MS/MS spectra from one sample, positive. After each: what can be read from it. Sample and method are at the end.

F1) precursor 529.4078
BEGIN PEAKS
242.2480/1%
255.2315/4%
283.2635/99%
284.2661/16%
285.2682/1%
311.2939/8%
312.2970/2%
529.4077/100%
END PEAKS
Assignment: Likely formula C28H58O7 ([M+Na]+, ion C28H58NaO7+). This ion alone may not settle the call. Observed at 10.4 min.
Fragment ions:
  529.4077 C28H58NaO7+ precursor
  311.2939 C20H39O2+

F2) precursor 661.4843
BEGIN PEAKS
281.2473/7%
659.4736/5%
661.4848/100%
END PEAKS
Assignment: Tentatively CCCCCCCCCCCCCCCCOCCOCCOCCOCCOCCOCCOCCOCCOCCO or a related isomer (C34H70O10, [M+Na]+). This ion alone may not settle the call. Observed at 10.4 min.

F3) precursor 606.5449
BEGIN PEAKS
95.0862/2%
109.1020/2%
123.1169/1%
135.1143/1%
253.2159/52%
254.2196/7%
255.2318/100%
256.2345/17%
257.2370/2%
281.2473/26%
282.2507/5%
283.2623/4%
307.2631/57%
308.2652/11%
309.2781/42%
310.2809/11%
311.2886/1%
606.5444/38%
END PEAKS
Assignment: Tentative composition C38H72NO4+. Observed at 10.7 min.
Fragment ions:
  606.5444 C38H72NO4+ precursor
  309.2781 C20H37O2+
  307.2631 C20H35O2+
  281.2473 C18H33O2+
  255.2318 C16H31O2+
  253.2159 C16H29O2+
Candidates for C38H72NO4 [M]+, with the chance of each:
  CCCCCC=CCC=CCCCCCCCC(=O)OCC[N+](C)(C)CCOC(=O)CCCCCCCCCCCCC (in silico), p=21%
  not listed, p=79%

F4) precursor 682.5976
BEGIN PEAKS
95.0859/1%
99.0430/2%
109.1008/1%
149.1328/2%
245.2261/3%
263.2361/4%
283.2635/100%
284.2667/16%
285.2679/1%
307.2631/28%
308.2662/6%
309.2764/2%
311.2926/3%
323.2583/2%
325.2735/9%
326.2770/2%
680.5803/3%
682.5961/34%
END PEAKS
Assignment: Tentative composition C41H80NO6+. Observed at 10.3 min.
Fragment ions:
  682.5961 C41H80NO6+ precursor
  325.2735 C20H37O3+
  307.2631 C20H35O2+
  263.2361 C18H31O+

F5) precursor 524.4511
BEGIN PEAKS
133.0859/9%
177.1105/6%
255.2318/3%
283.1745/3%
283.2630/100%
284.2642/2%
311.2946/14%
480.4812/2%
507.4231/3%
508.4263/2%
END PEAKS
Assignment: Tentatively CCCCCCCCCCCCCCCCOCCOCCOCCOCCOCCOCCO or a related isomer (C28H58O7, [M+NH4]+). Observed at 10.5 min.
Candidates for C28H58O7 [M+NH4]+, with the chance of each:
  CCCCCCCCCCCCCCCCOCCOCCOCCOCCOCCOCCO, p=55%
  not listed, p=45%

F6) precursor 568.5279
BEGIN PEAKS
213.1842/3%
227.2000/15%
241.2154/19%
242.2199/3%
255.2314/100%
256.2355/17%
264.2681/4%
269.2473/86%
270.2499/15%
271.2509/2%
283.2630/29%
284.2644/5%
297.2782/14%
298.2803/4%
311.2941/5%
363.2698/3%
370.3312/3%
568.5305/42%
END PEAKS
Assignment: Tentative composition C35H70NO4+. Observed at 10.7 min.
Fragment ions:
  568.5305 C35H70NO4+ precursor
  311.2941 C20H39O2+
  297.2782 C19H37O2+
  269.2473 C17H33O2+
  255.2314 C16H31O2+
  241.2154 C15H29O2+
  227.2000 C14H27O2+

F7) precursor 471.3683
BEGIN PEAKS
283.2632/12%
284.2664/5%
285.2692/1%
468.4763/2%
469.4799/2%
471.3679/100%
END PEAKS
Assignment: Tentative composition C25H52NaO6+. This ion alone may not settle the call. Observed at 10.0 min.

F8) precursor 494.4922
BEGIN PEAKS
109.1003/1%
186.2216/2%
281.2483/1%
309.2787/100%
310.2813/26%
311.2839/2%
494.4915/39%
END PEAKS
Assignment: Likely formula C32H64NO2 ([M]+, ion C32H64NO2+). Observed at 10.1 min.
Fragment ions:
  494.4915 C32H64NO2+ precursor
  309.2787 C20H37O2+
Candidates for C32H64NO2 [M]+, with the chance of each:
  CCCCCCCCC=CCCCCCCCC(=O)OCC[N+](C)(C)CCCCCCCCCC (in silico), p=14%
  not listed, p=86%

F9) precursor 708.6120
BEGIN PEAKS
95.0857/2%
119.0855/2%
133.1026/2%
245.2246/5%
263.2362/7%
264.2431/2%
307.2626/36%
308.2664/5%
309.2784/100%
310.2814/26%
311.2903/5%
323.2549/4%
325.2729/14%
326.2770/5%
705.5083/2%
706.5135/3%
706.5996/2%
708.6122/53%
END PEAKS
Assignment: Tentative composition C43H82NO6+. Observed at 10.4 min.
Fragment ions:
  708.6122 C43H82NO6+ precursor
  325.2729 C20H37O3+
  309.2784 C20H37O2+
  307.2626 C20H35O2+
  263.2362 C18H31O+
  245.2246 C18H29+

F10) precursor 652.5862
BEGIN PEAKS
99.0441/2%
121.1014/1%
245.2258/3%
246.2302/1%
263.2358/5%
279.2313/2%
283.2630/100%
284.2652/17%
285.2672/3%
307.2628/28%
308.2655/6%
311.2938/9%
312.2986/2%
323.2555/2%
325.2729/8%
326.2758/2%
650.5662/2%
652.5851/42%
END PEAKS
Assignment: Likely formula C40H74O5 ([M+NH4]+, ion C40H78NO5+). Observed at 10.4 min.
Fragment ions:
  652.5851 C40H78NO5+ precursor
  325.2729 C20H37O3+
  311.2938 C20H39O2+
  307.2628 C20H35O2+
  263.2358 C18H31O+
Candidates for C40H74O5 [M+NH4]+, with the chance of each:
  CCCCCC=CCC=CCCCCCCCC(=O)OCCOCCOC(=O)CCCCCCCCCCCCCCCCC (in silico), p=16%
  not listed, p=84%

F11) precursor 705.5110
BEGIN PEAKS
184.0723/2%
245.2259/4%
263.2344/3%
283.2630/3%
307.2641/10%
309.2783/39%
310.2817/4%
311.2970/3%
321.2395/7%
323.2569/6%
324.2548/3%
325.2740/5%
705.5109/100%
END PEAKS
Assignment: Likely formula C36H74O11 ([M+Na]+, ion C36H74NaO11+). This ion alone may not settle the call. Observed at 10.3 min.
Fragment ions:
  705.5109 C36H74NaO11+ precursor
  311.2970 C20H39O2+

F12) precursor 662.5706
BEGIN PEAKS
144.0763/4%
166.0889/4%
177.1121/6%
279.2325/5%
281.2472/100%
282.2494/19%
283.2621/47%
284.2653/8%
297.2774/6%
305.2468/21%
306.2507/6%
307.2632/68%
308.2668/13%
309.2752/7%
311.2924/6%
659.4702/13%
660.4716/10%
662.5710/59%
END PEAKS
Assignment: Tentative composition C41H76NO5+. Observed at 10.7 min.
Fragment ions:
  662.5710 C41H76NO5+ precursor
  311.2924 C20H39O2+
  309.2752 C20H37O2+
  307.2632 C20H35O2+
  305.2468 C20H33O2+
  297.2774 C19H37O2+
  281.2472 C18H33O2+
  279.2325 C18H31O2+

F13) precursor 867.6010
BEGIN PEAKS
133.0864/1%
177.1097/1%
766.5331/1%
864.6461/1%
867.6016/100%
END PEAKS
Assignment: Tentative composition C43H88NaO15+. A better scan would help confirm this. Observed at 9.7 min.

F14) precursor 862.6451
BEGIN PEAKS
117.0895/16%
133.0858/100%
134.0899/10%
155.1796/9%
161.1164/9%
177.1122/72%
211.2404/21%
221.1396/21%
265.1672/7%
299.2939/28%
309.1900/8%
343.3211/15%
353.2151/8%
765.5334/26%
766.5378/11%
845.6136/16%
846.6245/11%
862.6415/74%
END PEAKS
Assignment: Tentatively CCCCCCCCCCCCCCCOCCOCCOCCOCCOCCOCCOCCOCCOCCOCCOCCOCCOCCOCCO or a related isomer (C43H88O15, [M+NH4]+). Observed at 9.7 min.
Fragment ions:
  862.6415 C43H92NO15+ precursor
  845.6136 C43H89O15+ (NH3 lost)
  343.3211 C21H43O3+
  309.1900 C14H29O7+
  299.2939 C19H39O2+
  221.1396 C10H21O5+
  211.2404 C15H31+
  177.1122 C8H17O4+
  161.1164 C8H17O3+
  155.1796 C11H23+
  133.0858 C6H13O3+
  117.0895 C6H13O2+
Candidates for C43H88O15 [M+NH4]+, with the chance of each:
  CCCCCCCCCCCCCCCOCCOCCOCCOCCOCCOCCOCCOCCOCCOCCOCCOCCOCCOCCO, p=29%
  not listed, p=71%

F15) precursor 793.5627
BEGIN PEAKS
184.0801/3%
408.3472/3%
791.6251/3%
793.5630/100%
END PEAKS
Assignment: Composition C40H82NaO13+; not identified further. This ion alone may not settle the call. Observed at 10.2 min.

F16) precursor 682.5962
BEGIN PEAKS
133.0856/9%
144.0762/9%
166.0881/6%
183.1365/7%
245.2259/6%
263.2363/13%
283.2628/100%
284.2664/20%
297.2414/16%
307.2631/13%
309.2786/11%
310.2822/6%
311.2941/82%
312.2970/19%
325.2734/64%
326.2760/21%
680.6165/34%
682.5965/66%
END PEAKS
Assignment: Tentative composition C41H80NO6+. Observed at 10.7 min.
Fragment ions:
  682.5965 C41H80NO6+ precursor
  325.2734 C20H37O3+
  311.2941 C20H39O2+
  309.2786 C20H37O2+
  307.2631 C20H35O2+
  297.2414 C18H33O3+
  263.2363 C18H31O+
  245.2259 C18H29+
  183.1365 C11H19O2+
  166.0881 C9H12NO2+

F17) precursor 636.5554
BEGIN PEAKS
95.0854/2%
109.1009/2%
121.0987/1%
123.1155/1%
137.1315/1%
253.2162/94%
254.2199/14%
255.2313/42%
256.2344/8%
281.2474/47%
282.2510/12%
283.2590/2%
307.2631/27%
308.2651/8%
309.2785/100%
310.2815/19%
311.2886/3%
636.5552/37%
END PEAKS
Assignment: Tentative composition C39H74NO5+. Observed at 10.6 min.
Fragment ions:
  636.5552 C39H74NO5+ precursor
  309.2785 C20H37O2+
  307.2631 C20H35O2+
  281.2474 C18H33O2+
  255.2313 C16H31O2+
  253.2162 C16H29O2+

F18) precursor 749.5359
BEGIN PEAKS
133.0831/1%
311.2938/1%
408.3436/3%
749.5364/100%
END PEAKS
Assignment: Composition C38H78NaO12+; not identified further. This ion alone may not settle the call. Observed at 10.2 min.

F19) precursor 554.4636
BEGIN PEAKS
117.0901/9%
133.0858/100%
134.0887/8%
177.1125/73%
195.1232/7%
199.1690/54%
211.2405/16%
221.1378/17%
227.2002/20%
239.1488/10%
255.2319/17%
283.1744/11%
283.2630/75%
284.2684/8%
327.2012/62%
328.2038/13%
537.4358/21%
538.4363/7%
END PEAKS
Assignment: Tentatively CCCCCCCCCCCCCCCOCCOCCOCCOCCOCCOCCOCCO or a related isomer (C29H60O8, [M+NH4]+). Observed at 10.0 min.
Fragment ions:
  537.4358 C29H61O8+ (NH3 lost)
  327.2012 C14H31O8+
  283.1744 C12H27O7+
  255.2319 C16H31O2+
  239.1488 C10H23O6+
  227.2002 C14H27O2+
  211.2405 C15H31+
  199.1690 C12H23O2+
  195.1232 C8H19O5+
  117.0901 C6H13O2+
Candidates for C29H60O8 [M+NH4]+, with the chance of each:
  CCCCCCCCCCCCCCCOCCOCCOCCOCCOCCOCCOCCO, p=20%
  not listed, p=80%

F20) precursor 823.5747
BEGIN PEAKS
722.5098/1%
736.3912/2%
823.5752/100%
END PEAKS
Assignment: Tentative composition C41H84NaO14+. This ion alone may not settle the call. Observed at 9.7 min.

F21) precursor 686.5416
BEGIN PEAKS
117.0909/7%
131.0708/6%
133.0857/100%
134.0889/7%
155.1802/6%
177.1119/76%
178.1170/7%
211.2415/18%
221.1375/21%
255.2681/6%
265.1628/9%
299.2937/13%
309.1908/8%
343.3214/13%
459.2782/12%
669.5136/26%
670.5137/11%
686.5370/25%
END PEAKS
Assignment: Likely formula C35H72O11 ([M+NH4]+, ion C35H76NO11+). A better scan would help confirm this. Observed at 9.8 min.
Fragment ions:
  686.5370 C35H76NO11+ precursor
  670.5137 C34H72NO11+ (CH4 lost)
  669.5136 C35H73O11+ (NH3 lost)
  459.2782 C20H43O11+
  343.3214 C21H43O3+
  309.1908 C14H29O7+
  299.2937 C19H39O2+
  265.1628 C12H25O6+
  255.2681 C17H35O+
  221.1375 C10H21O5+
  211.2415 C15H31+
  177.1119 C8H17O4+
  155.1802 C11H23+
  133.0857 C6H13O3+
  131.0708 C6H11O3+
  117.0909 C6H13O2+
Candidates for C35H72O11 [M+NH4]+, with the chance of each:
  CCCCCCCCCCCCCCCOCCOCCOCCOCCOCCOCCOCCOCCOCCOCCO, p=33%
  not listed, p=67%

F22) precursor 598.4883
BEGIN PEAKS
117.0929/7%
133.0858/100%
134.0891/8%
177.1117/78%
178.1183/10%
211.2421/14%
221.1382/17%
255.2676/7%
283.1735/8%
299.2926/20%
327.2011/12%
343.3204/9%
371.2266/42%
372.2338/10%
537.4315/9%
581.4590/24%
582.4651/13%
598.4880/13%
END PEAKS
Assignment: Tentatively CCCCCCCCCCCCCCCOCCOCCOCCOCCOCCOCCOCCOCCO or a related isomer (C31H64O9, [M+NH4]+). Observed at 9.9 min.
Fragment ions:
  598.4880 C31H68NO9+ precursor
  581.4590 C31H65O9+ (NH3 lost)
  537.4315 C29H61O8+ (C2H7NO lost)
  371.2266 C16H35O9+
  327.2011 C14H31O8+
  299.2926 C19H39O2+
  283.1735 C12H27O7+
  255.2676 C17H35O+
  211.2421 C15H31+
Candidates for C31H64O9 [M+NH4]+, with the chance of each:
  CCCCCCCCCCCCCCCOCCOCCOCCOCCOCCOCCOCCOCCO, p=41%
  not listed, p=59%

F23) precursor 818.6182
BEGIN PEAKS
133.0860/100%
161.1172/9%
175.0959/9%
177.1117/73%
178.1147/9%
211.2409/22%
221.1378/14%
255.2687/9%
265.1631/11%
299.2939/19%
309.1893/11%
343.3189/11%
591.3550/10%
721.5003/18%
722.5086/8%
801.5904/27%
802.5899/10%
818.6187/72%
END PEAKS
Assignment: Tentatively CCCCCCCCCCCCCCCOCCOCCOCCOCCOCCOCCOCCOCCOCCOCCOCCOCCOCCO or a related isomer (C41H84O14, [M+NH4]+). Observed at 9.7 min.
Fragment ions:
  818.6187 C41H88NO14+ precursor
  802.5899 C40H84NO14+ (CH4 lost)
  801.5904 C41H85O14+ (NH3 lost)
  591.3550 C26H55O14+
  343.3189 C21H43O3+
  309.1893 C14H29O7+
  299.2939 C19H39O2+
  265.1631 C12H25O6+
  255.2687 C17H35O+
  221.1378 C10H21O5+
  211.2409 C15H31+
  177.1117 C8H17O4+
  175.0959 C8H15O4+
  161.1172 C8H17O3+
  133.0860 C6H13O3+
Candidates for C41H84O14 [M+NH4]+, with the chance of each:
  CCCCCCCCCCCCCCCOCCOCCOCCOCCOCCOCCOCCOCCOCCOCCOCCOCCOCCO, p=38%
  not listed, p=62%

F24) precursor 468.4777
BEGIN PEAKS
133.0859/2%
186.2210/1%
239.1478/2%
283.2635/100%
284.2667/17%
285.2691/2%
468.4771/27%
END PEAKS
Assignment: Likely formula C30H62NO2 ([M]+, ion C30H62NO2+). Observed at 10.0 min.
Candidates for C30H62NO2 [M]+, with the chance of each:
  CCCCCCCCCCCCCCCC(=O)OCC[N+](C)(C)CCCCCCCCCC (in silico), p=12%
  tributyl(2-hexadecanoyloxyethyl)azanium, CCCCCCCCCCCCCCCC(=O)OCC[N+](CCCC)(CCCC)CCCC, p=11%
  not listed, p=77%

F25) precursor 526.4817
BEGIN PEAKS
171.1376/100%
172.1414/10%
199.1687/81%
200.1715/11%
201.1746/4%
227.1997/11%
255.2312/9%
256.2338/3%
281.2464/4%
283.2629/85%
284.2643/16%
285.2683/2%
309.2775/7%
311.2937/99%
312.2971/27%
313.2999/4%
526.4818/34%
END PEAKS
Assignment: Tentative composition C32H64NO4+. Observed at 10.1 min.
Fragment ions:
  526.4818 C32H64NO4+ precursor
  311.2937 C20H39O2+
  309.2775 C20H37O2+
  255.2312 C16H31O2+
  227.1997 C14H27O2+
  199.1687 C12H23O2+
  171.1376 C10H19O2+

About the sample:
Source given for the study: Homo sapiens
MS platform: maXis
Run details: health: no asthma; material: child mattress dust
Data set: Mattress Dust
